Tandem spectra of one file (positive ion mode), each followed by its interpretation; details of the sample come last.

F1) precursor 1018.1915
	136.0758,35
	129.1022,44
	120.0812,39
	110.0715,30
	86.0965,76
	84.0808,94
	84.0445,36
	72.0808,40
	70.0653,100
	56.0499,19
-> Small ions: 120.0812 C8H10N+, 86.0965 C5H12N+, 84.0808 C5H10N+, 84.0445 C4H6NO+, 72.0808 C4H10N+, 70.0653 C4H8N+, 56.0499 C3H6N+. No formula scored well. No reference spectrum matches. Observed at 5.5 min.

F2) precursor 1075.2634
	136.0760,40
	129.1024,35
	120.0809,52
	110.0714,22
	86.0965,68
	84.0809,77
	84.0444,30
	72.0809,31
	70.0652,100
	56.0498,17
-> Small ions: 136.0760 C8H10NO+, 120.0809 C8H10N+, 86.0965 C5H12N+, 84.0809 C5H10N+, 84.0444 C4H6NO+, 72.0809 C4H10N+, 70.0652 C4H8N+, 56.0498 C3H6N+. No formula scored well. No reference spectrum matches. Observed at 5.6 min.

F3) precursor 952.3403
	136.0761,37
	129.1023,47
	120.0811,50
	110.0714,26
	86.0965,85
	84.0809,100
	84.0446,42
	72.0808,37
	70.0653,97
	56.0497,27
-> Small ions: 136.0761 C8H10NO+, 120.0811 C8H10N+, 86.0965 C5H12N+, 84.0809 C5H10N+, 84.0446 C4H6NO+, 72.0808 C4H10N+, 70.0653 C4H8N+, 56.0497 C3H6N+. No formula scored well. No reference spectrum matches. Observed at 6.2 min.

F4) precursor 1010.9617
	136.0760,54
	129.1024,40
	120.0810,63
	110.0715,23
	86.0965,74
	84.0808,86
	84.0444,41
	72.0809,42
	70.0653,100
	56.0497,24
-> Small ions: 136.0760 C8H10NO+, 120.0810 C8H10N+, 86.0965 C5H12N+, 84.0808 C5H10N+, 84.0444 C4H6NO+, 72.0809 C4H10N+, 70.0653 C4H8N+, 56.0497 C3H6N+. No formula scored well. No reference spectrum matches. Observed at 6.0 min.

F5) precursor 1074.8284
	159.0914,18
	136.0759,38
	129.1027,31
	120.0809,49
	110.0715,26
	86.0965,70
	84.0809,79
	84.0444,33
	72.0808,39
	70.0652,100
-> Small ions: 159.0914 C10H11N2+, 129.1027 C6H13N2O+, 120.0809 C8H10N+, 86.0965 C5H12N+, 84.0809 C5H10N+, 84.0444 C4H6NO+, 72.0808 C4H10N+, 70.0652 C4H8N+. No formula scored well. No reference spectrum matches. Observed at 5.9 min.

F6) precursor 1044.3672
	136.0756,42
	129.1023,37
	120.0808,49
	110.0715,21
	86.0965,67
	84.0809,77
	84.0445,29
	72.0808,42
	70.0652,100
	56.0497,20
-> Small ions: 120.0808 C8H10N+, 86.0965 C5H12N+, 84.0809 C5H10N+, 84.0445 C4H6NO+, 72.0808 C4H10N+, 70.0652 C4H8N+, 56.0497 C3H6N+. No formula scored well. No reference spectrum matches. Observed at 5.9 min.

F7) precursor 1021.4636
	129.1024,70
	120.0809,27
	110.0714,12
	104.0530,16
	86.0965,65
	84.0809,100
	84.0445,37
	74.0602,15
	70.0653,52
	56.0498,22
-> Small ions: 120.0809 C8H10N+, 86.0965 C5H12N+, 84.0809 C5H10N+, 84.0445 C4H6NO+, 74.0602 C3H8NO+, 70.0653 C4H8N+, 56.0498 C3H6N+. No formula scored well. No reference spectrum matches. Observed at 6.1 min.

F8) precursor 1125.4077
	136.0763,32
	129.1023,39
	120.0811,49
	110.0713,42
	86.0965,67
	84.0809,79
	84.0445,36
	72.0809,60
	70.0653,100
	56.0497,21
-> Small ions: 136.0763 C8H10NO+, 120.0811 C8H10N+, 110.0713 C5H8N3+, 86.0965 C5H12N+, 84.0809 C5H10N+, 84.0445 C4H6NO+, 72.0809 C4H10N+, 70.0653 C4H8N+, 56.0497 C3H6N+. No formula scored well. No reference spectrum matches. Observed at 5.5 min.

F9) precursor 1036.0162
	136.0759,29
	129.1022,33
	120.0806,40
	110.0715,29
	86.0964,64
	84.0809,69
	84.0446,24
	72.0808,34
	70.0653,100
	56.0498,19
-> Small ions: 120.0806 C8H10N+, 86.0964 C5H12N+, 84.0809 C5H10N+, 84.0446 C4H6NO+, 72.0808 C4H10N+, 70.0653 C4H8N+, 56.0498 C3H6N+. No formula scored well. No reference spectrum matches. Observed at 5.7 min.

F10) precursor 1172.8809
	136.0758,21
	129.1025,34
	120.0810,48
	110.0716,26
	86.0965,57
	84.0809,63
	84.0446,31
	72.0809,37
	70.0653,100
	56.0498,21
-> Small ions: 120.0810 C8H10N+, 86.0965 C5H12N+, 84.0809 C5H10N+, 84.0446 C4H6NO+, 72.0809 C4H10N+, 70.0653 C4H8N+, 56.0498 C3H6N+. No formula scored well. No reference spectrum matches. Observed at 5.4 min.

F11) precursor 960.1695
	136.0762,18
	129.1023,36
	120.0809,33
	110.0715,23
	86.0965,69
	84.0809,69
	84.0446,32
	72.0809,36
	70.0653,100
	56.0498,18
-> Small ions: 136.0762 C8H10NO+, 120.0809 C8H10N+, 86.0965 C5H12N+, 84.0809 C5H10N+, 84.0446 C4H6NO+, 72.0809 C4H10N+, 70.0653 C4H8N+, 56.0498 C3H6N+. No formula scored well. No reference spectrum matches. Observed at 5.5 min.

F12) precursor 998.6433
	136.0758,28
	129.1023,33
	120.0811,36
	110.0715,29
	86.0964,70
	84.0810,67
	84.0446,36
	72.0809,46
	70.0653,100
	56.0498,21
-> Ion formula probably C54H88N5O12+. Another ion of the same compound would help confirm this. Estimated probability 0.65. Observed at 5.5 min.
Annotated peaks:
- 136.0758 C8H10NO+
- 129.1023 C6H13N2O+
- 120.0811 C8H10N+
- 110.0715 C5H8N3+
- 86.0964 C5H12N+
- 84.0810 C5H10N+
- 84.0446 C4H6NO+
- 72.0809 C4H10N+
- 70.0653 C4H8N+
- 56.0498 C3H6N+

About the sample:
Sample origin: Mus musculus
MS platform: Q Exactive
Study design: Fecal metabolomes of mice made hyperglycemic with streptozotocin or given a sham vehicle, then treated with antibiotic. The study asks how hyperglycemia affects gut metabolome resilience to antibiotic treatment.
Strain: C57BL/6J
Method: Q Exactive
Material: feces
Data set: Hyperglycemic Gut Antibiotic Resilience
